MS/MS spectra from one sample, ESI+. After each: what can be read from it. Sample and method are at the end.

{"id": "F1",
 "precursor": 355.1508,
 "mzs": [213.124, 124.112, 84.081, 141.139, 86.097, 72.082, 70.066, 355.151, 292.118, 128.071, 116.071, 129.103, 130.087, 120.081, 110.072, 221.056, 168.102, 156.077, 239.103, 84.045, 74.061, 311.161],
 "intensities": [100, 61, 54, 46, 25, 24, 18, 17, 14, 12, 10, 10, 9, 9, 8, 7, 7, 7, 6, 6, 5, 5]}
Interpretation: Tentative composition C16H23N2O7+. Another ion of the same compound would help confirm this. RT = 8.8 min.
Fragment ions: 355.151 = C16H23N2O7+ (precursor); 311.161 = C15H23N2O5+ (loss of CO2); 292.118 = C15H18NO5+ (loss of CH5NO2); 239.103 = C11H15N2O4+; 221.056 = C10H9N2O4+; 213.124 = C10H17N2O3+; 168.102 = C9H14NO2+; 141.139 = C8H17N2+; 130.087 = C6H12NO2+; 129.103 = C6H13N2O+; 128.071 = C6H10NO2+; 124.112 = C8H14N+; 120.081 = C8H10N+; 116.071 = C5H10NO2+; 86.097 = C5H12N+; 84.081 = C5H10N+; 84.045 = C4H6NO+; 74.061 = C3H8NO+; 72.082 = C4H10N+; 70.066 = C4H8N+

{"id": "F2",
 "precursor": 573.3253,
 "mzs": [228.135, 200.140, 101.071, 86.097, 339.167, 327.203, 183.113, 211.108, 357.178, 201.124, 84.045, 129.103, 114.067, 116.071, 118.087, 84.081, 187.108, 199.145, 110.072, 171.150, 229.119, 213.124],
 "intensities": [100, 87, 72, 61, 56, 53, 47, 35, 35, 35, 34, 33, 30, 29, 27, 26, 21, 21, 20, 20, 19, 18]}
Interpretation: Tentative composition C25H45N6O9+. RT = 8.8 min.
Chance of each structure for C25H44N6O9 [M+H]+: CC(C)CC(N)C(=O)NC(CC(N)=O)C(=O)NC(C(=O)NC(CCC(=O)O)C(=O)NC(C(=O)O)C(C)C)C(C)C (0.21); CC(C)CC(N)C(=O)NC(C(=O)NC(C(=O)NC(CCC(N)=O)C(=O)NC(CC(=O)O)C(=O)O)C(C)C)C(C)C (0.05); not listed (0.74)
Fragment ions: 357.178 = C15H25N4O6+; 229.119 = C10H17N2O4+; 228.135 = C10H18N3O3+; 213.124 = C10H17N2O3+; 211.108 = C10H15N2O3+; 201.124 = C9H17N2O3+; 200.140 = C9H18N3O2+; 199.145 = C10H19N2O2+; 187.108 = C8H15N2O3+; 183.113 = C9H15N2O2+; 171.150 = C9H19N2O+; 129.103 = C6H13N2O+; 118.087 = C5H12NO2+; 116.071 = C5H10NO2+; 114.067 = C4H8N3O+; 110.072 = C5H8N3+; 101.071 = C4H9N2O+; 86.097 = C5H12N+; 84.081 = C5H10N+; 84.045 = C4H6NO+

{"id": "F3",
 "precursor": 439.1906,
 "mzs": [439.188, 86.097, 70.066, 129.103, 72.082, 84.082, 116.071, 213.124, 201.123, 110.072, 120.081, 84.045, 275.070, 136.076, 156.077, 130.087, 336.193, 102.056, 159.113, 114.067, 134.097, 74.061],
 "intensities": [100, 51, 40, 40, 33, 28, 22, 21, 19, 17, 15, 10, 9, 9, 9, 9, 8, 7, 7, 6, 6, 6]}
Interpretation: By mass alone: 156.077 C6H10N3O2+, 134.097 C9H12N+, 120.081 C8H10N+, 116.071 C5H10NO2+, 114.067 C4H8N3O+, 110.072 C5H8N3+, 102.056 C4H8NO2+, 86.097 C5H12N+, 84.082 C5H10N+, 84.045 C4H6NO+, 74.061 C3H8NO+, 72.082 C4H10N+, 70.066 C4H8N+. Formula: undetermined. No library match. RT = 8.8 min

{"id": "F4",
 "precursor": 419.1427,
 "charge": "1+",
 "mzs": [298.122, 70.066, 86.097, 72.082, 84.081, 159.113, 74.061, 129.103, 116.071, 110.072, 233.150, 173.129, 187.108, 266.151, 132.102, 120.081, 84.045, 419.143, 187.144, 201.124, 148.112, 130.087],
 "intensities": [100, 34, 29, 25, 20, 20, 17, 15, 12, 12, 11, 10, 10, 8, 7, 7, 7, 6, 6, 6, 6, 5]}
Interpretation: By mass alone: 148.112 C10H14N+, 120.081 C8H10N+, 116.071 C5H10NO2+, 110.072 C5H8N3+, 86.097 C5H12N+, 84.081 C5H10N+, 84.045 C4H6NO+, 74.061 C3H8NO+, 72.082 C4H10N+, 70.066 C4H8N+. Formula candidates: C16H27N4O5S2+ (score 0.13, explains 100%). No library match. RT = 8.8 min

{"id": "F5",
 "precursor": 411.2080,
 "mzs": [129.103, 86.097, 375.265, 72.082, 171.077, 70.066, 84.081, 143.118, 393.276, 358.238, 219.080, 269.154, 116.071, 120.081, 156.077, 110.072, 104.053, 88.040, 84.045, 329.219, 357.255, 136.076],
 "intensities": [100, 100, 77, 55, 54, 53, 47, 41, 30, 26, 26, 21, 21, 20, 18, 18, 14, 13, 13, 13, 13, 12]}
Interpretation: By mass alone: 171.077 C7H11N2O3+, 156.077 C6H10N3O2+, 120.081 C8H10N+, 116.071 C5H10NO2+, 110.072 C5H8N3+, 88.040 C3H6NO2+, 86.097 C5H12N+, 84.081 C5H10N+, 84.045 C4H6NO+, 72.082 C4H10N+, 70.066 C4H8N+. Formula: undetermined. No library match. RT = 8.8 min

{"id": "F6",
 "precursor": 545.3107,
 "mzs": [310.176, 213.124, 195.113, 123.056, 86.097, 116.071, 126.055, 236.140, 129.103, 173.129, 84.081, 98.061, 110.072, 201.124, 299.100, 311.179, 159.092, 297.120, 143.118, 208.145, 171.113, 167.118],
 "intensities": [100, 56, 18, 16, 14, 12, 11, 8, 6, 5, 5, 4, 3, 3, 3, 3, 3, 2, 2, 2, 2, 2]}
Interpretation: Tentative composition C27H41N6O6+. RT = 8.8 min.
Fragment ions: 236.140 = C12H18N3O2+; 213.124 = C10H17N2O3+; 195.113 = C10H15N2O2+; 173.129 = C8H17N2O2+; 129.103 = C6H13N2O+; 126.055 = C6H8NO2+; 123.056 = C6H7N2O+; 116.071 = C5H10NO2+; 86.097 = C5H12N+; 84.081 = C5H10N+

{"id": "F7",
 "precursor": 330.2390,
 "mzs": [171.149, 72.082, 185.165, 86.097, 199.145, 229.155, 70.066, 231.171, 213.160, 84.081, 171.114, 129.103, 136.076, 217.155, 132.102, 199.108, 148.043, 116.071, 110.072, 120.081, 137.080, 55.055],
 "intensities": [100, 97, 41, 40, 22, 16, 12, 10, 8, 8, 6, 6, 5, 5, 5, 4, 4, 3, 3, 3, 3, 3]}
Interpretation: Ion C16H32N3O4+, likely [M+H]+ of C16H31N3O4; structure open. RT = 8.9 min.
Chance of each structure for C16H31N3O4 [M+H]+: Val-Val-Leu, CC(C)CC(NC(=O)C(NC(=O)C(N)C(C)C)C(C)C)C(=O)O (0.29); Val-Val-Ile, CCC(C)C(NC(=O)C(NC(=O)C(N)C(C)C)C(C)C)C(=O)O (0.18); not listed (0.53)
Fragment ions: 231.171 = C11H23N2O3+ (loss of C5H9NO); 229.155 = C11H21N2O3+; 217.155 = C10H21N2O3+; 213.160 = C11H21N2O2+; 199.145 = C10H19N2O2+; 185.165 = C10H21N2O+; 171.149 = C9H19N2O+; 171.114 = C8H15N2O2+; 136.076 = C8H10NO+; 132.102 = C6H14NO2+; 129.103 = C6H13N2O+; 86.097 = C5H12N+; 84.081 = C5H10N+; 72.082 = C4H10N+; 70.066 = C4H8N+

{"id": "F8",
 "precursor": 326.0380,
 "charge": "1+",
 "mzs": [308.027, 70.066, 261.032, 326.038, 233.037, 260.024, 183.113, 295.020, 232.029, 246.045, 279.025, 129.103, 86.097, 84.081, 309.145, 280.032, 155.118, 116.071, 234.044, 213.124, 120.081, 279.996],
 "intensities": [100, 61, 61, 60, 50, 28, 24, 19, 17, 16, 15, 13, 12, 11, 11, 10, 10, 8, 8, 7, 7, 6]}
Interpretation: Likely Urothion, CSc1c(C(O)CO)sc2nc3nc(N)[nH]c(=O)c3nc12 (C11H11N5O3S2, [M+H]+). RT = 8.9 min.
Chance of each structure for C11H11N5O3S2 [M+H]+: Urothion, CSc1c(C(O)CO)sc2nc3nc(N)[nH]c(=O)c3nc12 (0.75); not listed (0.25)
Fragment ions: 326.038 = C11H12N5O3S2+ (precursor); 308.027 = C11H10N5O2S2+ (loss of H2O); 295.020 = C10H9N5O2S2+•; 280.032 = C10H10N5OS2+ (loss of CH2O2); 279.996 = C9H6N5O2S2+ (loss of C2H6O); 279.025 = C10H9N5OS2+•; 261.032 = C10H7N5O2S+•; 260.024 = C10H6N5O2S+ (loss of CH6OS); 246.045 = C10H8N5OS+ (loss of CH4O2S); 234.044 = C9H8N5OS+ (loss of C2H4O2S); 233.037 = C9H7N5OS+•; 232.029 = C9H6N5OS+ (loss of C2H6O2S); 120.081 = C8H10N+; 70.066 = C4H8N+

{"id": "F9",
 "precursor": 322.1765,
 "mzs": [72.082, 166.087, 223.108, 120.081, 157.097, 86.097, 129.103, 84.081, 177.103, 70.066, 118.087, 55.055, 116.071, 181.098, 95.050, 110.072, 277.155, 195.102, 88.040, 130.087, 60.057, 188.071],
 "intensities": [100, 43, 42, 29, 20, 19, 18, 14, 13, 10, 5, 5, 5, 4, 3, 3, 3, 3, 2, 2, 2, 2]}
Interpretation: Tentatively Val-Gly-Phe, CC(C)C(N)C(=O)NCC(=O)NC(Cc1ccccc1)C(=O)O or a related isomer (C16H23N3O4, [M+H]+). Class: Polypeptides. RT = 8.9 min.
Chance of each structure for C16H23N3O4 [M+H]+: Val-Gly-Phe, CC(C)C(N)C(=O)NCC(=O)NC(Cc1ccccc1)C(=O)O (0.56); not listed (0.44)
Fragment ions: 223.108 = C11H15N2O3+ (loss of C5H9NO); 177.103 = C10H13N2O+; 166.087 = C9H12NO2+; 157.097 = C7H13N2O2+; 129.103 = C6H13N2O+; 120.081 = C8H10N+; 118.087 = C5H12NO2+; 116.071 = C5H10NO2+; 86.097 = C5H12N+; 84.081 = C5H10N+; 72.082 = C4H10N+; 70.066 = C4H8N+; 55.055 = C4H7+

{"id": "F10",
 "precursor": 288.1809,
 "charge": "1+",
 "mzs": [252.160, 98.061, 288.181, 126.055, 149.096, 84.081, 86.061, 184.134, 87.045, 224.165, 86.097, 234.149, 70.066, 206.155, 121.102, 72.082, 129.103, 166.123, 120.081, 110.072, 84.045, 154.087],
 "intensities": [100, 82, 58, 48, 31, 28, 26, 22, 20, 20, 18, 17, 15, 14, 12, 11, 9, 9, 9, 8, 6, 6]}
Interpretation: Ion C14H26NO5+, likely [M+H]+ of C14H25NO5; structure open. RT = 8.8 min.
Fragment ions: 288.181 = C14H26NO5+ (precursor); 252.160 = C14H22NO3+ (loss of 2 H2O); 234.149 = C14H20NO2+ (loss of 3 H2O); 224.165 = C13H22NO2+ (loss of CH2O2 + H2O); 206.155 = C13H20NO+ (loss of CH6O4); 184.134 = C10H18NO2+; 166.123 = C10H16NO+; 154.087 = C8H12NO2+; 149.096 = C10H13O+; 126.055 = C6H8NO2+; 121.102 = C9H13+; 120.081 = C8H10N+; 98.061 = C5H8NO+; 87.045 = C4H7O2+; 86.097 = C5H12N+; 86.061 = C4H8NO+; 84.081 = C5H10N+; 84.045 = C4H6NO+; 72.082 = C4H10N+; 70.066 = C4H8N+

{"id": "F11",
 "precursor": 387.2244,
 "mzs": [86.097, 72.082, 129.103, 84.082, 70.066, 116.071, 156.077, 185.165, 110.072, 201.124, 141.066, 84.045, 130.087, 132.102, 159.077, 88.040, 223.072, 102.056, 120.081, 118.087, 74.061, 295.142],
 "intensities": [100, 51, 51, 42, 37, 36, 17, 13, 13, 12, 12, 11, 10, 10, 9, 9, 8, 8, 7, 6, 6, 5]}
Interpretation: By mass alone: 159.077 C6H11N2O3+, 156.077 C6H10N3O2+, 141.066 C6H9N2O2+, 130.087 C6H12NO2+, 120.081 C8H10N+, 118.087 C5H12NO2+, 116.071 C5H10NO2+, 102.056 C4H8NO2+, 88.040 C3H6NO2+, 86.097 C5H12N+, 84.082 C5H10N+, 84.045 C4H6NO+, 74.061 C3H8NO+, 72.082 C4H10N+, 70.066 C4H8N+. Formula candidates: C17H31N4O6+ (score 0.39, explains 97%). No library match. RT = 8.9 min

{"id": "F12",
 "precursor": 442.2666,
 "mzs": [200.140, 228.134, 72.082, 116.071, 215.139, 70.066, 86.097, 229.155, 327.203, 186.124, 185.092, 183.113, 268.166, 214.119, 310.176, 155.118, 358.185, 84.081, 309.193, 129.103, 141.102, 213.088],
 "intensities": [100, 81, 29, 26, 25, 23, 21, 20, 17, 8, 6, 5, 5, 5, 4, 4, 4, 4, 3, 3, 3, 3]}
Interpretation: Ion C20H36N5O6+, likely [M+H]+ of C20H35N5O6; structure open. Class: Carboxylic acids and derivatives. RT = 8.9 min.
Chance of each structure for C20H35N5O6 [M+H]+: CCC(C)C(NC(=O)C(N)CC(N)=O)C(=O)NC(C(=O)N1CCCC1C(=O)O)C(C)C (in silico) (0.10); CC(C)CC(NC(=O)C(N)CC(N)=O)C(=O)NC(C(=O)N1CCCC1C(=O)O)C(C)C (in silico) (0.03); not listed (0.87)
Fragment ions: 327.203 = C15H27N4O4+; 310.176 = C15H24N3O4+; 268.166 = C13H22N3O3+; 229.155 = C11H21N2O3+; 228.134 = C10H18N3O3+; 215.139 = C10H19N2O3+; 214.119 = C9H16N3O3+; 200.140 = C9H18N3O2+; 186.124 = C8H16N3O2+; 185.092 = C8H13N2O3+; 183.113 = C9H15N2O2+; 116.071 = C5H10NO2+; 86.097 = C5H12N+; 72.082 = C4H10N+; 70.066 = C4H8N+

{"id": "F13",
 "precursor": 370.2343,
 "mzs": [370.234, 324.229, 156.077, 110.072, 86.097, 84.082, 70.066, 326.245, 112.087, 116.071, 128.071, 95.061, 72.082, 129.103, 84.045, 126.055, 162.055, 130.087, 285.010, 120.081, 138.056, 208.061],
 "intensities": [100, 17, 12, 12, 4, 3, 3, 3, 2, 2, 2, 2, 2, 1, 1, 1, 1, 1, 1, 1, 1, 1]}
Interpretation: Tentative composition C18H32N3O5+. This scan alone may not settle the call. RT = 8.9 min.
Fragment ions: 370.234 = C18H32N3O5+ (precursor); 326.245 = C17H32N3O3+ (loss of CO2); 324.229 = C17H30N3O3+ (loss of CH2O2); 162.055 = C9H8NO2+; 156.077 = C6H10N3O2+; 138.056 = C7H8NO2+; 130.087 = C6H12NO2+; 129.103 = C6H13N2O+; 128.071 = C6H10NO2+; 126.055 = C6H8NO2+; 120.081 = C8H10N+; 116.071 = C5H10NO2+; 112.087 = C5H10N3+; 110.072 = C5H8N3+; 95.061 = C5H7N2+; 86.097 = C5H12N+; 84.082 = C5H10N+; 84.045 = C4H6NO+; 72.082 = C4H10N+; 70.066 = C4H8N+

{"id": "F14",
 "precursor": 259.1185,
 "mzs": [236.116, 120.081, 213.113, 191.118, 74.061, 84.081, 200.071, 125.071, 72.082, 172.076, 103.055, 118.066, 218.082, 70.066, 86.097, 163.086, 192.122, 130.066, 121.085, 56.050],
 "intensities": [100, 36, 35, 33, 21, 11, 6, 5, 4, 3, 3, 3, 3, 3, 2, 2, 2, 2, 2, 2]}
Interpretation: Mass differences fit CH2O2 to 213.113. By mass alone: 120.081 C8H10N+, 84.081 C5H10N+, 74.061 C3H8NO+. Formula: undetermined. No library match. RT = 8.8 min

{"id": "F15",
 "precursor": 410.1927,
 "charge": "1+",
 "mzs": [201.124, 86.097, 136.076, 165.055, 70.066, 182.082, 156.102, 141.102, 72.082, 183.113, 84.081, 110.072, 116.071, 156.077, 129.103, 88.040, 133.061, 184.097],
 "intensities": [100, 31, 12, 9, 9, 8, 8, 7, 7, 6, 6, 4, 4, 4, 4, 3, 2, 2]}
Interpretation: Tentatively Asp-Ile-Tyr, CCC(C)C(NC(=O)C(N)CC(=O)O)C(=O)NC(Cc1ccc(O)cc1)C(=O)O or a related isomer (C19H27N3O7, [M+H]+). RT = 8.9 min.
Chance of each structure for C19H27N3O7 [M+H]+: Asp-Ile-Tyr, CCC(C)C(NC(=O)C(N)CC(=O)O)C(=O)NC(Cc1ccc(O)cc1)C(=O)O (0.32); Asp-Leu-Tyr, CC(C)CC(NC(=O)C(N)CC(=O)O)C(=O)NC(Cc1ccc(O)cc1)C(=O)O (0.08); not listed (0.60)
Fragment ions: 201.124 = C9H17N2O3+; 183.113 = C9H15N2O2+; 182.082 = C9H12NO3+; 165.055 = C9H9O3+; 156.102 = C8H14NO2+; 141.102 = C7H13N2O+; 136.076 = C8H10NO+; 110.072 = C5H8N3+; 86.097 = C5H12N+; 84.081 = C5H10N+; 72.082 = C4H10N+; 70.066 = C4H8N+

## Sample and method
Sample origin: Mus musculus
Instrument: Q-Exactive
Study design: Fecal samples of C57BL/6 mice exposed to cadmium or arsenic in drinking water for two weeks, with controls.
Sample metadata: medium: drinking water; material: feces; strain: C57BL/6; time: 2 weeks exposure; method: nanoLC Q-Exactive positive DDA
Study: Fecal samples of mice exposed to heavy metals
